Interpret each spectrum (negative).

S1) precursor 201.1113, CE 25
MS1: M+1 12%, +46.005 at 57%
vs (above 60% of base peak): [201.111 [precursor]]
s (25-60%): [139.111 [C9H15O- loss of CH2O3]]
m (5-25%): [112.938 139.075 [C8H11O2- loss of C2H6O2] 157.085 183.101 [C10H15O3- loss of H2O]]
w (below 5%): [83.048 97.027 99.007 110.922 110.931 111.080 132.977 143.106 [C8H15O2- loss of C2H2O2] 155.107 [C9H15O2- loss of CH2O2] 157.122 [C9H17O2- loss of CO2] 158.891 183.064]
Interpretation: Ion formula probably C10H17O4-. Elutes at 7.2 min.

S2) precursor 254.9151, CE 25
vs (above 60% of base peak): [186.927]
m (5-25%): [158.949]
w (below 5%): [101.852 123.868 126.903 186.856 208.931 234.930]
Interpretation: Likely inorganic or metal-containing ion. The spectrum may be mixed. Elutes at 7.2 min.

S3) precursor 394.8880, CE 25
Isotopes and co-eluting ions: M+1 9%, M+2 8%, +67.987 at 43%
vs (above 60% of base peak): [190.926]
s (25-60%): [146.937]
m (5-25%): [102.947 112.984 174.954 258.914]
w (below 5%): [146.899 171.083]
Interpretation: Likely inorganic or metal-containing ion. Elutes at 7.2 min.

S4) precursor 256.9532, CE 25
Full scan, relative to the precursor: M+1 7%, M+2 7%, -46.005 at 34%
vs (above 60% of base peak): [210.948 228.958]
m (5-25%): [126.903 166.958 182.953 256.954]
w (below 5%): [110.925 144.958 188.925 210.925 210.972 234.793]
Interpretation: Likely inorganic or metal-containing ion. Elutes at 7.2 min.

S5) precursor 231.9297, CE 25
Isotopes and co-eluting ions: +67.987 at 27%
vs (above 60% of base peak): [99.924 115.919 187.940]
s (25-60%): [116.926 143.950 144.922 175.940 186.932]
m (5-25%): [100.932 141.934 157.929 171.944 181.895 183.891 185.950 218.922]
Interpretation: Likely inorganic or metal-containing ion. Elutes at 7.2 min.

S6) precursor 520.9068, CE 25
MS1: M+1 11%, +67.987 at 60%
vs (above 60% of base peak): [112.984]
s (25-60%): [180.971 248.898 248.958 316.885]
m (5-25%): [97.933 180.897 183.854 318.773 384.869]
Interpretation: Likely inorganic or metal-containing ion. Elutes at 7.2 min.

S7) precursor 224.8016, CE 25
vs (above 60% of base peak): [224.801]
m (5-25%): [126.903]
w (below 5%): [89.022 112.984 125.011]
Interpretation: Likely inorganic or metal-containing ion. Elutes at 7.2 min.

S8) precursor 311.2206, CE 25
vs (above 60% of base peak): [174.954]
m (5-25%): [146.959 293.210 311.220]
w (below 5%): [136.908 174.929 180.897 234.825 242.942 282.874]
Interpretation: Ion formula probably C18H31O4-. Some main peaks are unassigned, so the spectrum may be mixed. The spectrum may be mixed. Elutes at 7.2 min.

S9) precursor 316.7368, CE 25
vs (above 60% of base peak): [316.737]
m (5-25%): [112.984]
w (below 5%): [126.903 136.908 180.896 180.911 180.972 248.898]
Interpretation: Likely inorganic or metal-containing ion. Elutes at 7.2 min.

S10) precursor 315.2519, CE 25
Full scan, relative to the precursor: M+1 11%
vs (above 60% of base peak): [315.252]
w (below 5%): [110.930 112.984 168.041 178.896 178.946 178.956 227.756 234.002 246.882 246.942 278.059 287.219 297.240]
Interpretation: Ion formula C18H35O4-; adduct and structure open. A better scan would help confirm this. Elutes at 7.2 min.

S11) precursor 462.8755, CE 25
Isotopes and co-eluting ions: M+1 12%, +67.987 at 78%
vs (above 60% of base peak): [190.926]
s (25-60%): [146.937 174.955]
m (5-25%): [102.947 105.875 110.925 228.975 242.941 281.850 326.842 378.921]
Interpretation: Likely inorganic or metal-containing ion. Elutes at 7.3 min.

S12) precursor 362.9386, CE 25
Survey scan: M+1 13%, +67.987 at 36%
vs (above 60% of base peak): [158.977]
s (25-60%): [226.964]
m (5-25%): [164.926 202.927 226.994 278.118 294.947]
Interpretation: Likely inorganic or metal-containing ion. Elutes at 7.3 min.

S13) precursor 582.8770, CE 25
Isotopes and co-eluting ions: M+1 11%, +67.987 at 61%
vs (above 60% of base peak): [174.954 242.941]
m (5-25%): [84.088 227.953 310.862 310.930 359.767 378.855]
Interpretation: Likely inorganic or metal-containing ion. Elutes at 7.3 min.

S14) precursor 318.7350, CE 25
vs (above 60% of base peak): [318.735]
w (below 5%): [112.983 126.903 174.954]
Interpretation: Likely inorganic or metal-containing ion. Elutes at 7.3 min.

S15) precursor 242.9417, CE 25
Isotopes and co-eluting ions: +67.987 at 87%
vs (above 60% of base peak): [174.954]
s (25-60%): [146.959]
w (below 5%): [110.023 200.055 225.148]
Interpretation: Likely inorganic or metal-containing ion. A better scan would help confirm this. Elutes at 7.3 min.

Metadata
Organism: Mus musculus
MS platform: Thermo Q Exactive Plus Orbitrap
Study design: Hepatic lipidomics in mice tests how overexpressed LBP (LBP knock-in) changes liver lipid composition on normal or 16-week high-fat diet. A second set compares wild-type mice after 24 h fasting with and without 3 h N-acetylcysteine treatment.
This injection: time: 16 weeks; genotype: LBP overexpression knock-in (LBP KI/KI); method: negative mode, reversed phase C18; treatment: high-fat diet; material: liver
Data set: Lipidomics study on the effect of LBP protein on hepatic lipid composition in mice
